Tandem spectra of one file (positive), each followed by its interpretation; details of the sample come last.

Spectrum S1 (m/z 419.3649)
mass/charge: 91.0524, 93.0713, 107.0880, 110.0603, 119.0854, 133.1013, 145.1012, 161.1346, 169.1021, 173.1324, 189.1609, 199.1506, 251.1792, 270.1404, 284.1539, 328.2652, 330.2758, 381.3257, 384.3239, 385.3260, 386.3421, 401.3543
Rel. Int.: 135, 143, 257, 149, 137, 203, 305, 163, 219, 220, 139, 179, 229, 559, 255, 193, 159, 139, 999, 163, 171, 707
Best ion formula, uncertain: C26H47N2O2+. This scan alone may not settle the call. RT 6.7 min.

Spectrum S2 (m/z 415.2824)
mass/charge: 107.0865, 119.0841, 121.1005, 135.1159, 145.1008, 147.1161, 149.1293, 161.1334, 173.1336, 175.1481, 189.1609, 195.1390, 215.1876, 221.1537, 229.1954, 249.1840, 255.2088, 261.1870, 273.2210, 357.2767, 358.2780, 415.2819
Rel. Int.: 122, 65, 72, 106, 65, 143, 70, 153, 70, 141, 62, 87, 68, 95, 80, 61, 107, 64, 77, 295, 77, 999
annotation: C8H11+, C9H11+, C9H13+, C10H15+, C11H13+, C11H15+, -, -, -, C13H19+, -, C12H19O2+, -, C14H21O2+ (C10H19NaO2 lost), C17H25+ (C7H15NaO4 lost), C16H25O2+ (C8H15NaO2 lost), -, -, C19H29O+ (C5H11NaO3 lost), -, -, C24H40NaO4+ precursor
[M+Na]+ of C24H40O4; probably Deoxycholic acid, CC(CCC(=O)O)C1CCC2C3CCC4CC(O)CCC4(C)C3CC(O)C12C or a near isomer. Class: Steroids and steroid derivatives. (p = 0.84). RT 6.8 min.
Possible structures for C24H40O4 [M+Na]+ (probability): CC(CCC(=O)O)C1CCC2C3CCC4CC(O)CCC4(C)C3C(O)CC12C (0.08); ChenoDeoxyCholic acid, CC(CCC(=O)O)C1CCC2C3C(O)CC4CC(O)CCC4(C)C3CCC12C (0.06); 1beta,3alpha-Dihydroxy-5beta-cholan-24-oic Acid, CC(CCC(=O)O)C1CCC2C3CCC4CC(O)CC(O)C4(C)C3CCC12C (0.06); Avideoxycholic acid, CC(CCC(=O)O)C1C(O)CC2C3CCC4CC(O)CCC4(C)C3CCC21C (0.06); Deoxycholic acid, CC(CCC(=O)O)C1CCC2C3CCC4CC(O)CCC4(C)C3CC(O)C12C (0.05); something else (0.69)

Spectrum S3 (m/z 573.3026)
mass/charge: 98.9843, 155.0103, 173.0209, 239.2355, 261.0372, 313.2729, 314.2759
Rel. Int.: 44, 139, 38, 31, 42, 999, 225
annotation: H4O4P+, C3H8O5P+, -, -, -, C19H37O3+, -
Likely the lipid LPI 16:0 (C25H49O12P, [M+H]+). (p = 0.90). RT 6.9 min.

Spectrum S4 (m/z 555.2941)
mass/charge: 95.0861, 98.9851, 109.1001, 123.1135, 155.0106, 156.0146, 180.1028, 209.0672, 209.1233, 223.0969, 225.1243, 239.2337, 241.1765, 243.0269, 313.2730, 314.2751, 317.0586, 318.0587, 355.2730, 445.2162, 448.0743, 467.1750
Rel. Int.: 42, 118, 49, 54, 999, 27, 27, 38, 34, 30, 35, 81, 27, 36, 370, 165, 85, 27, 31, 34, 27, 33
annotation: C7H11+, H4O4P+, C8H13+, -, C3H8O5P+, -, -, -, -, -, -, -, -, -, C19H37O3+, -, -, -, -, -, -, -
Likely the lipid LPI 16:0 (C25H49O12P, [M+H-H2O]+). (p = 0.72). RT 6.9 min.

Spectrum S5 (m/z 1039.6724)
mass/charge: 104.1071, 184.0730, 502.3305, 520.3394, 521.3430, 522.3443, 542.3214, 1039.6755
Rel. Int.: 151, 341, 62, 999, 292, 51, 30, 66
Best ion formula, uncertain: C52H101N2O14P2+. Much of the strong signal is not assigned to this ion. RT 6.9 min.

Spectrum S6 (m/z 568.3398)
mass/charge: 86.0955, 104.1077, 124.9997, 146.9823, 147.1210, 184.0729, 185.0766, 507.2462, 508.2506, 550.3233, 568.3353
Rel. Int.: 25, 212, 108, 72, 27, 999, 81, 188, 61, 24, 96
annotation: -, C5H14NO+, C2H6O4P+, -, -, C5H15NO4P+, -, -, -, -, C30H51NO7P+ precursor
Likely the lipid LPC 22:6 (C30H50NO7P, [M+H]+). (p = 0.85). RT 7.0 min.

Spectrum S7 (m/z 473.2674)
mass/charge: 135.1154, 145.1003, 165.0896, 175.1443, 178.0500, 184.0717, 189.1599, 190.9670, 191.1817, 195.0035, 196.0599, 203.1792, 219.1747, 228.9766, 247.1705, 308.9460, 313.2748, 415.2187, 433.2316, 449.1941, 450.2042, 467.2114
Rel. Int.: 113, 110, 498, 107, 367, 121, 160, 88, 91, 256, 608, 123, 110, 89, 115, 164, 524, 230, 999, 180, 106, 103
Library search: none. Formula: undetermined. Fragments with one fitting formula: 145.1003 C11H13+. RT 7.1 min.

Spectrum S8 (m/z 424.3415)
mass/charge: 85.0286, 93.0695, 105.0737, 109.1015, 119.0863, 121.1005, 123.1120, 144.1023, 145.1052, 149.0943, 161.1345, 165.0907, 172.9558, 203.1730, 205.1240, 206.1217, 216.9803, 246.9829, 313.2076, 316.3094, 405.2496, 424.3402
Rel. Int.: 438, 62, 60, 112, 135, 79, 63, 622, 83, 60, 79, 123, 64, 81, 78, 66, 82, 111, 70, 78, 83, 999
annotation: C4H5O2+, C7H9+, -, C8H13+, C9H11+, C9H13+, -, C7H14NO2+, -, -, -, C10H13O2+, -, -, -, -, -, -, -, C23H40+•, -, C25H46NO4+ precursor
Best ion formula, uncertain: C25H46NO4+. (p = 0.82). RT 7.1 min.

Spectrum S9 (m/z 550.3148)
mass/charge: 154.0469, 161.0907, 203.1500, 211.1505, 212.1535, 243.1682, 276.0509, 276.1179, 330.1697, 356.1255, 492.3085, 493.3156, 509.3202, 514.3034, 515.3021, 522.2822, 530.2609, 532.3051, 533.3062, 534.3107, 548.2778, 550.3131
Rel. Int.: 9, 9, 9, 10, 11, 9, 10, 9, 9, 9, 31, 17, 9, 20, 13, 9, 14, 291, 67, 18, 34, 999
annotation: -, -, -, -, -, -, -, -, -, -, -, -, -, -, -, -, -, C31H43NNaO5+ (H2O lost), -, -, -, C31H45NNaO6+ precursor
Ion C31H45NNaO6+, likely [M+Na]+ of C31H45NO6; structure open. Class: Steroids and steroid derivatives. This scan alone may not settle the call. (p = 0.91). RT 7.2 min.
Possible structures for C31H45NO6 [M+Na]+ (probability): CC(CCC(=O)Nc1ccc(O)c(C(=O)O)c1)C1CCC2C3CCC4CC(O)CCC4(C)C3CC(O)C12C (in silico) (0.13); CC(CCC(=O)Nc1ccc(O)c(C(=O)O)c1)C1CCC2C3C(O)CC4CC(O)CCC4(C)C3CCC12C (0.04); something else (0.83)

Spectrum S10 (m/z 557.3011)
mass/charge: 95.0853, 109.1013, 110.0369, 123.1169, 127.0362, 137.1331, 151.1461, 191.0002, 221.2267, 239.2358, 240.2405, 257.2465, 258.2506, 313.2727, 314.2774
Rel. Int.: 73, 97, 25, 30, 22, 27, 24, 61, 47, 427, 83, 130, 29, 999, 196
annotation: C7H11+, C8H13+, -, -, -, -, -, C6H7O5S+, C16H29+, C16H31O+, -, C16H33O2+, -, C19H37O3+, -
Tentatively the lipid SQMG 16:0 (C25H48O11S, [M+H]+). (p = 0.65). RT 7.3 min.

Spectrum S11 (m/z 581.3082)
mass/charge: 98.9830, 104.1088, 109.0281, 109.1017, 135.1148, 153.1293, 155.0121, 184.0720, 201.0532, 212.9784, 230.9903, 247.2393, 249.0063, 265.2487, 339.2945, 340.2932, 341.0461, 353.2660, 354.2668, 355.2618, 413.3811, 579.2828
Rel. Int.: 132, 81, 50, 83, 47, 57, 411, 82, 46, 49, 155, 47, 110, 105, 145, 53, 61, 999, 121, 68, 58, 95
annotation: H4O4P+, -, C6H5O2+, C8H13+, -, -, -, -, -, C4H6O8P+, -, -, -, -, -, -, -, C21H37O4+, -, -, -, -
Best ion formula, uncertain: C27H50O11P+. Class: Glycerophospholipids. (p = 0.77). RT 7.3 min.

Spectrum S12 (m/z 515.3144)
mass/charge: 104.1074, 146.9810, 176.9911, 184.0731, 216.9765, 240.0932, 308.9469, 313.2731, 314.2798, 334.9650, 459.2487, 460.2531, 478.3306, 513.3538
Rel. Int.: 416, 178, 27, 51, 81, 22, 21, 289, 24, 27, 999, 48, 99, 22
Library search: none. Formula: undetermined. Losses from the precursor: C4H8 to 459.2487. Fragments with one fitting formula: 104.1074 C5H14NO+. RT 7.3 min.

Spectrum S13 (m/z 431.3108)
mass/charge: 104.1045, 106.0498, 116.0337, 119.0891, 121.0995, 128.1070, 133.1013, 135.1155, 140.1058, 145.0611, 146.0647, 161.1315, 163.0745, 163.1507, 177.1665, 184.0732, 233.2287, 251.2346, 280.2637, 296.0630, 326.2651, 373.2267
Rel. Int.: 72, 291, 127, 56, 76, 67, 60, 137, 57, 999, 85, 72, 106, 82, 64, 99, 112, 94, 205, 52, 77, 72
annotation: -, C3H8NO3+, C4H6NO3+, -, -, C7H14NO+, C10H13+, C10H15+, C8H14NO+, C5H9N2O3+, -, C12H17+, C10H11O2+, -, -, -, -, C17H31O+ (C5H12N2O5 lost), C18H34NO+ (C4H9NO5 lost), -, -, -
Tentatively N-3-hydroxy-13-methyl-hexadecanoyl glycyl-serine, CC(C)CCCCCCCCCCCC(O)CC(=O)NCC(=O)NC(CO)C(=O)O or a related isomer (C22H42N2O6, [M+H]+). Class: Carboxylic acids and derivatives. (p = 0.59). RT 7.4 min.
Possible structures for C22H42N2O6 [M+H]+ (probability): N-3-hydroxy-13-methyl-hexadecanoyl glycyl-serine, CC(C)CCCCCCCCCCCC(O)CC(=O)NCC(=O)NC(CO)C(=O)O (0.59); CCCCCCCCCCCCCCC(O)CC(=O)NCC(=O)NC(CO)C(=O)O (in silico) (0.04); something else (0.37)

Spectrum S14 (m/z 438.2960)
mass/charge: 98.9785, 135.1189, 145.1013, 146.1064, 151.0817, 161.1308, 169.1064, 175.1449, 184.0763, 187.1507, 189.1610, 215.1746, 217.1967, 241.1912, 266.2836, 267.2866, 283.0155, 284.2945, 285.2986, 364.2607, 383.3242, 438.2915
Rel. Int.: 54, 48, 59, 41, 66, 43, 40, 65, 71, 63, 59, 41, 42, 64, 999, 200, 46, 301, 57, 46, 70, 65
annotation: -, -, C11H13+, -, -, -, -, -, -, -, -, -, -, -, C18H36N+ (C3H9O6P lost), -, -, C18H38NO+ (C3H7O5P lost), -, C18H39NO4P+ (C3H6O2 lost), -, -
Tentatively the lipid LPE O-16:1 (C21H44NO6P, [M+H]+). (p = 0.61). RT 7.5 min.

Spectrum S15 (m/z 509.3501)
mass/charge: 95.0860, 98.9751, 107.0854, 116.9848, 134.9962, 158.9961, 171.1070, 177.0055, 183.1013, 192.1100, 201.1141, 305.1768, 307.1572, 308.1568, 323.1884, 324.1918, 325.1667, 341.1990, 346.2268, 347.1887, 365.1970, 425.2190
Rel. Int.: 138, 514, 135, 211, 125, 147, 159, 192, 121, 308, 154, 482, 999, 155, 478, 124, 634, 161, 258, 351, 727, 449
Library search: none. Formula: undetermined. Fragments with one fitting formula: 107.0854 C8H11+, 95.0860 C7H11+. RT 7.5 min.

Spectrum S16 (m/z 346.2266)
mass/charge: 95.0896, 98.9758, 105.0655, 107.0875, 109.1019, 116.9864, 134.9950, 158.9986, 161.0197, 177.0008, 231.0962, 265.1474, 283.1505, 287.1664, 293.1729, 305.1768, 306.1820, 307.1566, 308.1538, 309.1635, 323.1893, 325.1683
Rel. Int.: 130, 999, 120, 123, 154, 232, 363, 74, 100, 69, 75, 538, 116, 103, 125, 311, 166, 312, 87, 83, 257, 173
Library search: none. Formula: undetermined. Fragments with one fitting formula: 109.1019 C8H13+. RT 7.5 min.

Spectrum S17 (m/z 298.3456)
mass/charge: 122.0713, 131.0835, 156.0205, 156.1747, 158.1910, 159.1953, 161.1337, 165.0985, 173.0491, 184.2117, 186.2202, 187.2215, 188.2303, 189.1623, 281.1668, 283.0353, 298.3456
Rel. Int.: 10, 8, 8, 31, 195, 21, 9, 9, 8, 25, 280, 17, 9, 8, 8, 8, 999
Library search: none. Formula candidates: C20H44N+, score 0.66. Under C20H44N+: fragments: 186.2202 C12H28N+, 158.1910 C10H24N+, 156.1747 C10H22N+. RT 7.5 min.

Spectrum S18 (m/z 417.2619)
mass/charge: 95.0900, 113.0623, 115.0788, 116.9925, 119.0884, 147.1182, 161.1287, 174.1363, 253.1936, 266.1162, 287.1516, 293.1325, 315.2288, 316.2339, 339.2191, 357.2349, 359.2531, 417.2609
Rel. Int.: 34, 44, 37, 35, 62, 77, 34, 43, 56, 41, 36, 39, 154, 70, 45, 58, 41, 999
Best ion formula, uncertain: C23H38NaO5+. This scan alone may not settle the call. RT 7.5 min.

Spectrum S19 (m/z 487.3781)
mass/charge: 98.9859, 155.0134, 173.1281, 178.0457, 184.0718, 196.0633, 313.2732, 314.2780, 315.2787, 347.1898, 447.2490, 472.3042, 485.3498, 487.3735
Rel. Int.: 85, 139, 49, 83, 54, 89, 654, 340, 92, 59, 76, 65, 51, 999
Best ion formula, uncertain: C29H52NaO4+. Another ion of the same compound would help confirm this. RT 7.6 min.

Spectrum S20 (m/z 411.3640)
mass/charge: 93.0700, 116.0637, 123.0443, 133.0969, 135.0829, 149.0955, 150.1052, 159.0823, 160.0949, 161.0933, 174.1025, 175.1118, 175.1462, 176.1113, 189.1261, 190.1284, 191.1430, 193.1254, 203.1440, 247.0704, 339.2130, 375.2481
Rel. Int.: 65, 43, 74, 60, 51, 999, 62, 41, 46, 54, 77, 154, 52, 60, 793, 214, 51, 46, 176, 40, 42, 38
annotation: C7H9+, -, -, -, -, C10H13O+, -, -, -, -, -, C12H15O+, -, -, C13H17O+, -, C13H19O+, -, C14H19O+, -, -, -
Tentatively CC(C)=CCCC(C)CCCC(C)=CCCC1(C)CCc2cc(C)c(C)c(C)c2O1 or a related isomer (C29H46O, [M+H]+). Class: Prenol lipids. (p = 0.50). RT 7.6 min.
Possible structures (probability): CC(C)=CCCC(C)CCCC(C)=CCCC1(C)CCc2cc(C)c(C)c(C)c2O1 as [M+H]+ (0.09); CC(C)=CCCC(C)CCCC(C)CCCC1(C)CCc2c(C)c(O)c(C)c(C)c2O1 as [M+H-H2O]+ (0.06); CC(C)=CCCC(C)CCCC(C)=CCCC1(C)CCc2c(C)cc(C)c(C)c2O1 as [M+H]+ (in silico) (0.03); something else (0.82)

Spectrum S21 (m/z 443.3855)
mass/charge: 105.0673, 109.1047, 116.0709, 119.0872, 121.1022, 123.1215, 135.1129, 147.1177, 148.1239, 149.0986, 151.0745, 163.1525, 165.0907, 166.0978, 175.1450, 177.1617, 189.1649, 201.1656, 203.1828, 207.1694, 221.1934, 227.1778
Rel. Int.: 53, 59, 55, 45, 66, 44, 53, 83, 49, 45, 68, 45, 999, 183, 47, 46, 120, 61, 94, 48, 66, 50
annotation: -, -, -, -, C9H13+, -, -, C11H15+, -, -, C9H11O2+, -, C10H13O2+, C10H14O2+•, -, -, -, -, -, -, -, C17H23+
Composition C30H51O2+; not identified further. This scan alone may not settle the call. (p = 0.97). RT 7.6 min.
Possible structures (probability): Protopanaxadiol, CC(C)=CCCC(C)(O)C1CCC2(C)C1C(O)CC1C3(C)CCC(O)C(C)(C)C3CCC12C as [M+H-H2O]+ (0.07); 3-epi-glochidiol, C=C(C)C1CCC2(C)CCC3(C)C(CCC4C5(C)C(O)CC(O)C(C)(C)C5CCC43C)C12 as [M+H]+ (0.05); Uvaol, CC1CCC2(CO)CCC3(C)C(=CCC4C5(C)CCC(O)C(C)(C)C5CCC43C)C2C1C as [M+H]+ (0.04); Betulin, C=C(C)C1CCC2(CO)CCC3(C)C(CCC4C5(C)CCC(O)C(C)(C)C5CCC43C)C12 as [M+H]+ (0.03); something else (0.81)

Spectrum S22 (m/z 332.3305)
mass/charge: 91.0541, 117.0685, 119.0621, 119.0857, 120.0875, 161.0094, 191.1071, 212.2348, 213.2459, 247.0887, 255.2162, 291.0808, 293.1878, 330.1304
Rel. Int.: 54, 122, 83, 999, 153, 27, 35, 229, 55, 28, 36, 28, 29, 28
annotation: C7H7+, C9H9+, -, C9H11+, -, -, -, -, -, -, -, -, -, -
Tentatively dodecyl-[(4-ethylphenyl)methyl]-dimethylazanium, CCCCCCCCCCCC[N+](C)(C)Cc1ccc(CC)cc1 or a related isomer (C23H42N, [M]+). This scan alone may not settle the call. (p = 0.54). RT 7.6 min.
Possible structures for C23H42N [M]+ (probability): dodecyl-[(4-ethylphenyl)methyl]-dimethylazanium, CCCCCCCCCCCC[N+](C)(C)Cc1ccc(CC)cc1 (0.54); something else (0.46)

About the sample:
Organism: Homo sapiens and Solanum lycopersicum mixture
Instrument: maXis
Extract: 70/30 methanol/water, SPE Oasis HLB
Serum percent: 20
Material: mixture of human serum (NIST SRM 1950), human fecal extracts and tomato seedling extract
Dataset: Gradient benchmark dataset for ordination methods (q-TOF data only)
